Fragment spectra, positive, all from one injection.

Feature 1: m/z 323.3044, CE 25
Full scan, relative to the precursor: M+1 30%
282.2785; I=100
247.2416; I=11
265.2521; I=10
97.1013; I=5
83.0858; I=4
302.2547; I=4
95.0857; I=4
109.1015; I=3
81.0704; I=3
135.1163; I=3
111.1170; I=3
By mass alone: 97.1013 C7H13+. Ranked ion formulas (unconfirmed): C20H39N2O+, score 0.49. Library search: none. tR 2.9 min.

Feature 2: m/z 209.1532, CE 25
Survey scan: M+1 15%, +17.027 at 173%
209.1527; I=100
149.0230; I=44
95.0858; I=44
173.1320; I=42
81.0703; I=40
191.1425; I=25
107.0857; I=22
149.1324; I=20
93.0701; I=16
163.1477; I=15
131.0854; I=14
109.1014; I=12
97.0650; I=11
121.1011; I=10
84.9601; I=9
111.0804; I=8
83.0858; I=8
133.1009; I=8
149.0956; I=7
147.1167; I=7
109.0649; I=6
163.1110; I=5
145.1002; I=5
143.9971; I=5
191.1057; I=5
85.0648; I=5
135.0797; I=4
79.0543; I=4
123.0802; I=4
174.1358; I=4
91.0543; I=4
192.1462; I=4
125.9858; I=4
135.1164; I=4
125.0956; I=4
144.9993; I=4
Losses from the precursor: H2O to 191.1425, 2 H2O to 173.1320, CH2O2 to 163.1477, C2H4O2 to 149.1324. Fragment formulas: 173.1320 C13H17+, 95.0858 C7H11+, 81.0703 C6H9+. Composition C13H21O2+; not identified further. tR 3.1 min.

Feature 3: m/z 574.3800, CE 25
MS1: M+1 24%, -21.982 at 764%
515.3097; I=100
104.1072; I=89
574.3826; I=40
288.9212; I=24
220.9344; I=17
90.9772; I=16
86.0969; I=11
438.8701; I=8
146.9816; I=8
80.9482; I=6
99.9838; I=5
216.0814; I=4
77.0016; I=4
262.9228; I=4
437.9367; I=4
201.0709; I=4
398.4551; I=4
By mass alone: 104.1072 C5H14NO+, 86.0969 C5H12N+. Often a marker: 104.1072 (choline); isomers are possible. No confident formula. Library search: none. tR 4.0 min.

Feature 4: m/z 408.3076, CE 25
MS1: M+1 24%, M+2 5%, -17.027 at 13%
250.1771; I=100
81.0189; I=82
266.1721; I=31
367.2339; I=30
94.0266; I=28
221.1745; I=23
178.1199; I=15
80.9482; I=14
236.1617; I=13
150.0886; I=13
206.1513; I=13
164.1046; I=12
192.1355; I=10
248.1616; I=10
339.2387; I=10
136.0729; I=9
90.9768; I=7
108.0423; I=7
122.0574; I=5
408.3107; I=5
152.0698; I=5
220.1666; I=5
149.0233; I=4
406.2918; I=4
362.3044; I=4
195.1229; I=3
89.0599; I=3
Ranked ion formulas (unconfirmed): C22H43NNaO4+, score 0.08. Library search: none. tR 3.1 min.

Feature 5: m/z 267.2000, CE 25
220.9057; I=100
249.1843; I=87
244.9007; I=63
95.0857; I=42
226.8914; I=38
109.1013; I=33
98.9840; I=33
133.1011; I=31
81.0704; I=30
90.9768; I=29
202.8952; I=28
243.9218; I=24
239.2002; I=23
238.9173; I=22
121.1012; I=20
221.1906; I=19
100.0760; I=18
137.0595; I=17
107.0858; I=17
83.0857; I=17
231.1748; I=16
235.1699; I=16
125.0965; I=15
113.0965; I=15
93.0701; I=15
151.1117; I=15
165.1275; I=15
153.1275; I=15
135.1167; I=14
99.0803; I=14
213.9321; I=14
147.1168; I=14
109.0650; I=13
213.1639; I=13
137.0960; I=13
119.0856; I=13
No confident formula. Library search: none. tR 3.7 min.

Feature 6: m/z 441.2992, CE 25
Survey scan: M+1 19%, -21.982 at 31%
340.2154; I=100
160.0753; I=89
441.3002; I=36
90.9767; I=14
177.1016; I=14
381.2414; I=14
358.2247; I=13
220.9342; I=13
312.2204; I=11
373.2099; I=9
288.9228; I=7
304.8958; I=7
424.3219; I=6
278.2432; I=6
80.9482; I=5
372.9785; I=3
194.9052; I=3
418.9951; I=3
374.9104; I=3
No confident formula. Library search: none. tR 2.7 min.

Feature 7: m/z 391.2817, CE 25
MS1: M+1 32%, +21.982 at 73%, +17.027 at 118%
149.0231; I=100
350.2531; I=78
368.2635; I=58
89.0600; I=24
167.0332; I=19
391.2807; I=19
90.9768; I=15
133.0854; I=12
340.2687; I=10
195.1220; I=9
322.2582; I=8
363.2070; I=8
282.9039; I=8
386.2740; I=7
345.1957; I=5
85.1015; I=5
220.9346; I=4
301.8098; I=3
By mass alone: 149.0231 C8H5O3+, 89.0600 C4H9O2+. Often a marker: 149.0231 (phthalate), 89.0600 (polyethylene glycol unit); isomers are possible. No confident formula. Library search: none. tR 3.0 min.

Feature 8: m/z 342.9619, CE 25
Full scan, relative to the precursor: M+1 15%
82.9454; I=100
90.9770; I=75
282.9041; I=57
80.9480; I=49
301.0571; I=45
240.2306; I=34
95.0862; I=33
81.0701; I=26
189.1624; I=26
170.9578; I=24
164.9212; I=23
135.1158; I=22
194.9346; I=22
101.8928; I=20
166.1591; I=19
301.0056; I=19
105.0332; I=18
Likely inorganic or metal-containing ion. A better scan would help confirm this. tR 4.0 min.

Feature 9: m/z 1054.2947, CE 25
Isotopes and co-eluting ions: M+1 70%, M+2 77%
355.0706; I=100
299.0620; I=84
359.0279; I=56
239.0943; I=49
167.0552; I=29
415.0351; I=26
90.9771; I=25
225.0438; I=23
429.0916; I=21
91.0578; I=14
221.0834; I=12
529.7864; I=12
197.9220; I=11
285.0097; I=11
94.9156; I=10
Likely siloxane background ion. tR 3.9 min.

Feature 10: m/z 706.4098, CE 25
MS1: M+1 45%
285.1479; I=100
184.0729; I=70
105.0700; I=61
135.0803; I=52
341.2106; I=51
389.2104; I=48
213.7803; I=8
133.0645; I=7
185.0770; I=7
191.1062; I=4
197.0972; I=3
By mass alone: 135.0803 C9H11O+, 133.0645 C9H9O+, 105.0700 C8H9+. No confident formula. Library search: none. tR 3.0 min.

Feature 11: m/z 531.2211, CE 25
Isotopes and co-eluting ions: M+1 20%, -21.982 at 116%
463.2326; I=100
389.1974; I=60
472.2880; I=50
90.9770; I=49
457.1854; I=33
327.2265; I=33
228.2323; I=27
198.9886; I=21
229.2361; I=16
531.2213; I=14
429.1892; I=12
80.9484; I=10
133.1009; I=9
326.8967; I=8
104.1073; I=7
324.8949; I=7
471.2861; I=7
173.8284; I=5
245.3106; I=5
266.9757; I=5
By mass alone: 133.1009 C10H13+, 104.1073 C5H14NO+. No confident formula. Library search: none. tR 3.2 min.

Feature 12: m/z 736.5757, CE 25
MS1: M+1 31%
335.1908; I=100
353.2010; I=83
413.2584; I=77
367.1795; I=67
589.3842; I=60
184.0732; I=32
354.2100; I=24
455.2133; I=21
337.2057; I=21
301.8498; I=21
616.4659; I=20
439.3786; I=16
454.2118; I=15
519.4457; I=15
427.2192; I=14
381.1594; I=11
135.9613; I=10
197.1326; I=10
Ranked ion formulas (unconfirmed): C40H84NO6P2+, score 0.64. Under C40H84NO6P2+: fragments: 413.2584 C19H43O5P2+, 367.1795 C16H33O5P2+, 353.2010 C16H35O4P2+, 335.1908 C16H33O3P2+. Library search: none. tR 3.0 min.

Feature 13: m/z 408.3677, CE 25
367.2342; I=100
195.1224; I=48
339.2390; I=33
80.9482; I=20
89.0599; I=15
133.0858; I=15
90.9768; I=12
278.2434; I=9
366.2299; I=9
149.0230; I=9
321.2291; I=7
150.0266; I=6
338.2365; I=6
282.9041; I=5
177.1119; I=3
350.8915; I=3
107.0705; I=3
Ion formula probably C22H50NO5+. A better scan would help confirm this. Some main peaks are unassigned, so the spectrum may be mixed. The spectrum may be mixed. tR 2.9 min.

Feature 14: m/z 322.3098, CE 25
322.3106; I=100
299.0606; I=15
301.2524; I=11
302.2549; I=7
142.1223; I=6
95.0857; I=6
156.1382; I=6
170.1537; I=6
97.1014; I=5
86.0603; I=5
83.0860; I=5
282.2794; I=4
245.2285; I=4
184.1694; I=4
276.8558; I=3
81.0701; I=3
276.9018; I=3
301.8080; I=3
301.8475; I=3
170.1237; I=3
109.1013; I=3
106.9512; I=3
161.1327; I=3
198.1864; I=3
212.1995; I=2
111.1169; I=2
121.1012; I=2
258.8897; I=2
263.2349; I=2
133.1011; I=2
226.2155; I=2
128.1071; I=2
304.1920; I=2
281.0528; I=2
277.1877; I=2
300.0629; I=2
By mass alone: 170.1537 C10H20NO+, 156.1382 C9H18NO+, 142.1223 C8H16NO+, 97.1014 C7H13+, 95.0857 C7H11+, 86.0603 C4H8NO+, 83.0860 C6H11+, 81.0701 C6H9+. No confident formula. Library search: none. tR 3.0 min.

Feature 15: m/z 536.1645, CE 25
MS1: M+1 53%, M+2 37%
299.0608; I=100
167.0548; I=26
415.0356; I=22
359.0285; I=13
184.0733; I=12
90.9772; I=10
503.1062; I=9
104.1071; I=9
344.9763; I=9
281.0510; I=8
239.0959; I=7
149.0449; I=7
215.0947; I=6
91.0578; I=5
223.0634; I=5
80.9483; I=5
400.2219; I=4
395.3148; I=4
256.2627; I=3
Likely siloxane background ion. tR 2.8 min.

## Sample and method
Sample origin: Homo sapiens
Acquired on: ABI Sciex 6600 TripleTOF
Strain: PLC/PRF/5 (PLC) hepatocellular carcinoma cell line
Genotype: wild type
Material: Cultured cells
This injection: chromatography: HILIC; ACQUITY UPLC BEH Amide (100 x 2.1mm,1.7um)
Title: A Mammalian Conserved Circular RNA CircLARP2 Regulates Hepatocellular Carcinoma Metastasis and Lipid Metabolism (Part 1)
